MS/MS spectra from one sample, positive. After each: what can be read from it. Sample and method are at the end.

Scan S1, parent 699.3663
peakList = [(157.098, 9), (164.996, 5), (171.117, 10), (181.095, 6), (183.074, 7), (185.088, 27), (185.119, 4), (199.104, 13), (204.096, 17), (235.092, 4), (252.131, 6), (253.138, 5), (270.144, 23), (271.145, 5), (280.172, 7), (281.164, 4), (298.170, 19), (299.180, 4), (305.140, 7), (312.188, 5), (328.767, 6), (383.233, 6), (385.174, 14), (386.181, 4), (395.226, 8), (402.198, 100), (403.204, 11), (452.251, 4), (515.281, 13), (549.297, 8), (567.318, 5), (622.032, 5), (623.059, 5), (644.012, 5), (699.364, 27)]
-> Peaks explained: 385.174 C21H25N2O5+, 270.144 C12H20N3O4+, 171.117 C13H15+. Ion C30H51N8O11+, likely [M+H]+ of C30H50N8O11; structure open. Likely class: Polypeptides. Estimated probability 0.89. RT = 2.6 min

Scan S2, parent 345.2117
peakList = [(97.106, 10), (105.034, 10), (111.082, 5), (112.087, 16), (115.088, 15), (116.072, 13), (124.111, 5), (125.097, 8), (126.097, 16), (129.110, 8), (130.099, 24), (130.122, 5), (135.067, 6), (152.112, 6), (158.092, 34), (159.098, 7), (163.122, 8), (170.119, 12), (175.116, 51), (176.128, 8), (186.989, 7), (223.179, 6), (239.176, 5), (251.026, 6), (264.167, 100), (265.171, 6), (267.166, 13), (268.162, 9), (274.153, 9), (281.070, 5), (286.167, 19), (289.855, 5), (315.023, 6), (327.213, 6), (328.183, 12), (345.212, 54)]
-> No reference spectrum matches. No confident formula. Low-mass fragments fit 163.122 C10H15N2+, 158.092 C6H12N3O2+, 130.122 C7H16NO+. RT = 2.6 min

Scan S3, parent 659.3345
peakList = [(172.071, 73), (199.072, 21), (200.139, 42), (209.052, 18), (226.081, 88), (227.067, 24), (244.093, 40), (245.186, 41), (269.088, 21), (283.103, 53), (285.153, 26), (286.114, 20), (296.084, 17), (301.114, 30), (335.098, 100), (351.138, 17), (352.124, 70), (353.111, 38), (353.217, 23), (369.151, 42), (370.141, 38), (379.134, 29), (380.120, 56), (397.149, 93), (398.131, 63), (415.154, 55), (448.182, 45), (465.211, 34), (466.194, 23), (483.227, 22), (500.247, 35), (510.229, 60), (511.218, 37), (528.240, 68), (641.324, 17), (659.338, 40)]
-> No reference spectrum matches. No confident formula. Mass differences fit H2O to 641.324. Low-mass fragments fit 172.071 C6H10N3O3+. RT = 3.0 min

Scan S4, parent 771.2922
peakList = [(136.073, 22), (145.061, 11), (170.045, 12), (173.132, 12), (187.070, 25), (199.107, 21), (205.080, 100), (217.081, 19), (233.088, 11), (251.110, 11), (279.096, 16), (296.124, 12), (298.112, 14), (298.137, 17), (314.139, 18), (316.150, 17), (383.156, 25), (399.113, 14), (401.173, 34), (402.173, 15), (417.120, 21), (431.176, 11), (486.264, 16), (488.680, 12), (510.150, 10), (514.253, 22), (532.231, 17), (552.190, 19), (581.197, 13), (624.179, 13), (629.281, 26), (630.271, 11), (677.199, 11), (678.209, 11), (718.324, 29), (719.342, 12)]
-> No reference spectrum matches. No confident formula. Mass differences fit C2H8NO4P to 630.271. Low-mass fragments fit 173.132 C13H17+. RT = 3.0 min

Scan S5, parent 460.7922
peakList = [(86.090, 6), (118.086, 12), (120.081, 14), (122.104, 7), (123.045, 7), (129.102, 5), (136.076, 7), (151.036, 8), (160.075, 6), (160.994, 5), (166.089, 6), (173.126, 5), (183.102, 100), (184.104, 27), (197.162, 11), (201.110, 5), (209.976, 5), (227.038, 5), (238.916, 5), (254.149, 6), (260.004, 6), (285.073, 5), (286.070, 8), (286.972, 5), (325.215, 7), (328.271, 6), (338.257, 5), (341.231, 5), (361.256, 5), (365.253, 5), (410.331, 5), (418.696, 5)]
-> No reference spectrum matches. No confident formula. Low-mass fragments fit 136.076 C8H10NO+, 118.086 C5H12NO2+. RT = 4.0 min

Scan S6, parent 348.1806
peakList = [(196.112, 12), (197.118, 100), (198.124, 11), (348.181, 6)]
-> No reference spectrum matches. Tentative formulas, best first: C19H26NO5+, score 0.72. RT = 5.0 min

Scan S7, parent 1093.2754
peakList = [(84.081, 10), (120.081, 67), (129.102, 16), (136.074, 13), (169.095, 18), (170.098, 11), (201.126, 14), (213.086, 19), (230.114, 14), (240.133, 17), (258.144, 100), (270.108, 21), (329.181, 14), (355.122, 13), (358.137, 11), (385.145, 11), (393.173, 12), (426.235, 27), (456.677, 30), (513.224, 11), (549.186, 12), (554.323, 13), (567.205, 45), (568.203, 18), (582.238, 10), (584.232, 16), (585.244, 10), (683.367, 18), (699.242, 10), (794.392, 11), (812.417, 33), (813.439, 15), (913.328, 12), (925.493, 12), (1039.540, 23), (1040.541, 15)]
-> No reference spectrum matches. No confident formula. Low-mass fragments fit 129.102 C6H13N2O+, 120.081 C8H10N+, 84.081 C5H10N+. Possible markers: 120.081 (phenylalanine immonium). RT = 5.0 min

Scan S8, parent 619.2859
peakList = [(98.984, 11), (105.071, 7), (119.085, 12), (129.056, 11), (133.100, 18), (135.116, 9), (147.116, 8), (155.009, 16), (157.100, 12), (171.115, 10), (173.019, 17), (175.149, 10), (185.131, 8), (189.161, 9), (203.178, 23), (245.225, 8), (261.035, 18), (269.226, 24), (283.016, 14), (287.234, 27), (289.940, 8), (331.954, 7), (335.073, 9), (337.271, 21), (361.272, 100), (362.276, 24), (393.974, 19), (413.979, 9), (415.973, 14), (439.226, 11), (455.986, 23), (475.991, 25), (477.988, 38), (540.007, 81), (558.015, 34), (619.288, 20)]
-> Ion formula probably C27H49NaO12P+. Another ion of the same compound would help confirm this. RT = 6.1 min

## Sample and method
Source: Mus musculus
Mass spectrometer: impact
This injection: material: caecum tissue; health: colorectal cancer; extract: methanol-water (1:1); method: C18 RP-UHPLC, Bruker Maxis Impact, positive ESI
Study: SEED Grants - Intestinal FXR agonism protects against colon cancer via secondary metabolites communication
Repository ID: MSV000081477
